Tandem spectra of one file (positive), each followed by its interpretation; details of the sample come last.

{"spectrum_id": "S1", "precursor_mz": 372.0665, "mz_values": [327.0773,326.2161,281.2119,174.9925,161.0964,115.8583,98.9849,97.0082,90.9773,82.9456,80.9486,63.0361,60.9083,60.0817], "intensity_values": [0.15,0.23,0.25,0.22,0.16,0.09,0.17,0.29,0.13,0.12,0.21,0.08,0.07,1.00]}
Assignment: Likely inorganic or metal-containing ion. This scan alone may not settle the call. The spectrum may be mixed. Eluted at 1.7 min. Collision energy 27.5.

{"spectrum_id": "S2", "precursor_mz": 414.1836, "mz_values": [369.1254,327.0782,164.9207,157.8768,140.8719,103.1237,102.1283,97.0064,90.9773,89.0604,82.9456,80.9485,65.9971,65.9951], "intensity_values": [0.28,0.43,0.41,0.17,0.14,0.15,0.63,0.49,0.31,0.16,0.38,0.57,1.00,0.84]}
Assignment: Mass differences fit C2H7N to 369.1254. By mass alone: 103.1237 C5H15N2+, 102.1283 C6H16N+, 89.0604 C4H9O2+. Commonly read as 89.0604 (polyethylene glycol unit), though other structures fit. Eluted at 1.7 min. Collision energy 27.5.

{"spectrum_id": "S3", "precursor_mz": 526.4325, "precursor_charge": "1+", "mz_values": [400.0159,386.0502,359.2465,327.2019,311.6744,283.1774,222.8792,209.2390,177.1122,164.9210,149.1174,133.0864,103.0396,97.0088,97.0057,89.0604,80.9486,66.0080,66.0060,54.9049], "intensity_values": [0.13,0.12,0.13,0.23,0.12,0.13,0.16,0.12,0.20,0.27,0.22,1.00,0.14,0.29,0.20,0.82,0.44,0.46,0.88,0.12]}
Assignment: Ion formula C27H60NO8+; adduct and structure open. This scan alone may not settle the call. Some main peaks are unassigned, so the spectrum may be mixed. Eluted at 1.7 min. Collision energy 27.5.

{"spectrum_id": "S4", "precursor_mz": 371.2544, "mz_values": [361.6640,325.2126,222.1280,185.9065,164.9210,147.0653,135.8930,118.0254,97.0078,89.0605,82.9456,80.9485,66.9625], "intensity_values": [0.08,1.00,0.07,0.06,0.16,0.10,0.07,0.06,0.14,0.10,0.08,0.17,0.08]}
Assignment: Best ion formula, uncertain: C19H35N2O5+. Another ion of the same compound would help confirm this. Eluted at 1.7 min. Collision energy 27.5.
Fragment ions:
m/z 325.2126 C17H29N2O4+ loss of C2H6O
m/z 147.0653 C6H11O4+

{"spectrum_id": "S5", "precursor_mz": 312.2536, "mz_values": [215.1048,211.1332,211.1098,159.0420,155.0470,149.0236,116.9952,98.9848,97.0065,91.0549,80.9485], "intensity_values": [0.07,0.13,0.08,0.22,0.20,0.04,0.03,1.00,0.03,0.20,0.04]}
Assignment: Ion formula C18H34NO3+; adduct and structure open. This scan alone may not settle the call. Some main peaks are unassigned, so the spectrum may be mixed. The spectrum may be mixed. Eluted at 1.8 min. Collision energy 27.5.

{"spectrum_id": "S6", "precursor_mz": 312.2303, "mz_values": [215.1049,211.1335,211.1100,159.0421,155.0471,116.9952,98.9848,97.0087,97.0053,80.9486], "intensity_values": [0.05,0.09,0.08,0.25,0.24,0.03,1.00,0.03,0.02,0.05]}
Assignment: Best ion formula, uncertain: C14H35NO4P+. Likely class: Organic phosphoric acids and derivatives. Eluted at 1.8 min. Collision energy 27.5.
Chance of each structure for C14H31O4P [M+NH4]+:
11% dibutyl hexyl phosphate, CCCCCCOP(=O)(OCCCC)OCCCC
4% butyl ethyl octyl phosphate, CCCCCCCCOP(=O)(OCC)OCCCC
85% something else
Fragment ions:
m/z 211.1100 C8H20O4P+
m/z 155.0471 C4H12O4P+
m/z 98.9848 H4O4P+

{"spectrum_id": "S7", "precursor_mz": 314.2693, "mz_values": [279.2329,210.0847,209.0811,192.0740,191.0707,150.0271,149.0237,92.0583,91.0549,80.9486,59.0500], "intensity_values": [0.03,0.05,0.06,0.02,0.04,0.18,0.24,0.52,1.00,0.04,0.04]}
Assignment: Tentatively the lipid FA 18:2;O (C18H32O3, [M+NH4]+). This scan alone may not settle the call. The spectrum may be mixed. Eluted at 1.8 min. Collision energy 27.5.
Fragment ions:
m/z 91.0549 C7H7+

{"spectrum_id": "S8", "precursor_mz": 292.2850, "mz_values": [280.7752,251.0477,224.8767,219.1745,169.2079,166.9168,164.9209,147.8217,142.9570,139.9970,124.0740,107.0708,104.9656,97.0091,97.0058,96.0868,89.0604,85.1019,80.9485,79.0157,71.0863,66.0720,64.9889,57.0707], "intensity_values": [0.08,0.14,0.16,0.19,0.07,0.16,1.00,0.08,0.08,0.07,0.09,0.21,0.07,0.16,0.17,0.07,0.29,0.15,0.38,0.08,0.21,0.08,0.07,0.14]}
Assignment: Ion formula C16H38NO3+; adduct and structure open. This scan alone may not settle the call. Some main peaks are unassigned, so the spectrum may be mixed. Eluted at 1.8 min. Collision energy 27.5.

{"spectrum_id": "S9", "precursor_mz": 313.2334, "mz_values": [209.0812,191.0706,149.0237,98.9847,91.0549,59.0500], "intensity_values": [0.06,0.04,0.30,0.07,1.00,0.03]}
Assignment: Best ion formula, uncertain: C14H35NO4P+. Likely class: Organic phosphoric acids and derivatives. What was isolated is the M+1 isotope of that ion. The spectrum may be mixed. Eluted at 1.8 min. Collision energy 27.5.

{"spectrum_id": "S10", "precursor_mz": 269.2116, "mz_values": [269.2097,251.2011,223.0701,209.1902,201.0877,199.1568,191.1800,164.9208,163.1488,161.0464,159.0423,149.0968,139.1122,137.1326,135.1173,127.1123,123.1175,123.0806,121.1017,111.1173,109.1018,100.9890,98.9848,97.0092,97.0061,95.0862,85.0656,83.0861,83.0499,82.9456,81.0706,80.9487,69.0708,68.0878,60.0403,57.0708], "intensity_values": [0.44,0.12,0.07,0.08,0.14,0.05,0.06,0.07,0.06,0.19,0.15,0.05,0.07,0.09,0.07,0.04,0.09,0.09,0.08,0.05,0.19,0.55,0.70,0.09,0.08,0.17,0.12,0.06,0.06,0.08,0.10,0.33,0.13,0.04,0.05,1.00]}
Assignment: Best ion formula, uncertain: C16H29O3+. The spectrum may be mixed. Eluted at 1.8 min. Collision energy 27.5.

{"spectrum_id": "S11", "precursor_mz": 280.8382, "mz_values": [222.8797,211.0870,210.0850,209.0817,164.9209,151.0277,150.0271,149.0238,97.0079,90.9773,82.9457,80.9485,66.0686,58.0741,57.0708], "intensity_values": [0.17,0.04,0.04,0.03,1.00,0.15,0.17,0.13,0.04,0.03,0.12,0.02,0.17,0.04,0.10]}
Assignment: Likely inorganic or metal-containing ion. The spectrum may be mixed. Eluted at 1.8 min. Collision energy 27.5.

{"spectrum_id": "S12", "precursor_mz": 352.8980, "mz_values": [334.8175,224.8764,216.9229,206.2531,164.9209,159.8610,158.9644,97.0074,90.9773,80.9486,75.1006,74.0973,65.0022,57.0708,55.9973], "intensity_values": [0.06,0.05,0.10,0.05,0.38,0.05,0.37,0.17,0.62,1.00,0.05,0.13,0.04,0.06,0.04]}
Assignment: Likely inorganic or metal-containing ion. Eluted at 1.8 min. Collision energy 27.5.

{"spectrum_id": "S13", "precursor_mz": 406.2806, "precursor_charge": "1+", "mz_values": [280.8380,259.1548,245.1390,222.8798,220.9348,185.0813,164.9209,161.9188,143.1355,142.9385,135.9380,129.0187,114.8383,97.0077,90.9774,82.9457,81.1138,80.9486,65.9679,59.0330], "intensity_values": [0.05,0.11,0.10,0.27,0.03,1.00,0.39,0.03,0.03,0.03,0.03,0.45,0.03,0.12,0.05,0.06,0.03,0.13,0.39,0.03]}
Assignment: Tentatively CCCCCCOC(=O)C(O)(CC(=O)OCCCC)CC(=O)OCCCC or a related isomer (C20H36O7, [M+NH4]+). Likely class: Carboxylic acids and derivatives. Eluted at 1.9 min. Collision energy 27.5.
Chance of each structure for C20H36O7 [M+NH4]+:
18% CCCCCCOC(=O)C(O)(CC(=O)OCCCC)CC(=O)OCCCC
5% CCCCCCOC(=O)CC(O)(CC(=O)OCCCC)C(=O)OCCCC (in silico)
77% something else
Fragment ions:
m/z 259.1548 C13H23O5+
m/z 245.1390 C12H21O5+
m/z 185.0813 C9H13O4+
m/z 129.0187 C5H5O4+

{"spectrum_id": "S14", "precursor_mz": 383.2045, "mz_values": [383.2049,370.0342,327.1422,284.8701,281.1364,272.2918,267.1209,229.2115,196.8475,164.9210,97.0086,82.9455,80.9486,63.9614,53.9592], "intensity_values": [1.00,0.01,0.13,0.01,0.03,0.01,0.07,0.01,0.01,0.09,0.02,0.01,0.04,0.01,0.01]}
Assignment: Likely Tributyl citrate, CCCCOC(=O)CC(O)(CC(=O)OCCCC)C(=O)OCCCC (C18H32O7, [M+Na]+). Likely class: Carboxylic acids and derivatives. This scan alone may not settle the call. Eluted at 1.9 min. Collision energy 27.5.
Chance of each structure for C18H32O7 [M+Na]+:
82% Tributyl citrate, CCCCOC(=O)CC(O)(CC(=O)OCCCC)C(=O)OCCCC
5% tris(2-methylpropyl) 2-hydroxypropane-1,2,3-tricarboxylate, CC(C)COC(=O)CC(O)(CC(=O)OCC(C)C)C(=O)OCC(C)C
13% something else
Fragment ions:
m/z 383.2049 C18H32NaO7+ precursor
m/z 327.1422 C14H24NaO7+ loss of C4H8
m/z 281.1364 C13H22NaO5+
m/z 267.1209 C12H20NaO5+

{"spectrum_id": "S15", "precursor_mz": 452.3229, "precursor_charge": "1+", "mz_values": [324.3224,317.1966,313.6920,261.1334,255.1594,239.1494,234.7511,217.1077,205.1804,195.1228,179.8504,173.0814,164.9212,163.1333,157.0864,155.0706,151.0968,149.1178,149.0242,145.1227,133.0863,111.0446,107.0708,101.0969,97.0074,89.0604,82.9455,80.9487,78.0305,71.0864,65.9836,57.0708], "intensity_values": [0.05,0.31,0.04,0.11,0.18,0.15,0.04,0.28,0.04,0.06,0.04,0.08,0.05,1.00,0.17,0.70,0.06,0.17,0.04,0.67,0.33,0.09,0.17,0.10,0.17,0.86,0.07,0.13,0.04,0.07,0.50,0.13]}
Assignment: Likely Bis[2-(2-butoxyethoxy)ethyl] hexandioate, CCCCOCCOCCOC(=O)CCCCC(=O)OCCOCCOCCCC (C22H42O8, [M+NH4]+). Eluted at 1.9 min. Collision energy 27.5.
Chance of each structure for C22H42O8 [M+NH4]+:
71% Bis[2-(2-butoxyethoxy)ethyl] hexandioate, CCCCOCCOCCOC(=O)CCCCC(=O)OCCOCCOCCCC
29% something else
Fragment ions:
m/z 239.1494 C10H23O6+
m/z 217.1077 C10H17O5+
m/z 195.1228 C8H19O5+
m/z 173.0814 C8H13O4+
m/z 163.1333 C8H19O3+ (*OCCOCCOCCCC)
m/z 157.0864 C8H13O3+
m/z 155.0706 C8H11O3+
m/z 151.0968 C6H15O4+
m/z 149.1178 C7H17O3+
m/z 149.0242 C8H5O3+
m/z 145.1227 C8H17O2+ (*CCOCCOCCCC)
m/z 133.0863 C6H13O3+
m/z 111.0446 C6H7O2+
m/z 107.0708 C4H11O3+
m/z 101.0969 C6H13O+ (*CCOCCCC)
m/z 89.0604 C4H9O2+
m/z 71.0864 C5H11+
m/z 57.0708 C4H9+ (*CCCC)

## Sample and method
Organism or sample type: Homo sapiens
MS platform: Thermo Q Exactive Orbitrap
Treatment: adipogenic differentiation cocktail
Strain: TERT-hWA
Method: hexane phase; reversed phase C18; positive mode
Extract: hexane phase
Material: Adipocyte spheroids
Time: day 0
Data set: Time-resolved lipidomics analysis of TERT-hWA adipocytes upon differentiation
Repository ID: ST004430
